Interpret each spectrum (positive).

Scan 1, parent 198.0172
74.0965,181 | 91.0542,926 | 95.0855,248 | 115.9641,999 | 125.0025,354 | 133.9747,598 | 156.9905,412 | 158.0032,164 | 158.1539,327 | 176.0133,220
No formula scored well. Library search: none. tR 376 s.

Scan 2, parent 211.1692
57.0702,239 C4H9+ | 81.0700,241 C6H9+ | 95.0856,383 C7H11+ | 99.0440,205 C5H7O2+ | 105.0334,244 | 109.1012,255 C8H13+ | 142.0611,560 | 149.0597,459 | 170.0964,999 | 211.1687,396 precursor
Likely formula C13H22O2 ([M+H]+, ion C13H23O2+). tR 377 s.

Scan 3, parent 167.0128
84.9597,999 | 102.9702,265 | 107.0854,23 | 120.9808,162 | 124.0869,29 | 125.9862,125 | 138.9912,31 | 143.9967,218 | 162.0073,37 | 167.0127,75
Reads as inorganic or metal-containing ion. tR 378 s.

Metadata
Acquired on: Q Exactive
Study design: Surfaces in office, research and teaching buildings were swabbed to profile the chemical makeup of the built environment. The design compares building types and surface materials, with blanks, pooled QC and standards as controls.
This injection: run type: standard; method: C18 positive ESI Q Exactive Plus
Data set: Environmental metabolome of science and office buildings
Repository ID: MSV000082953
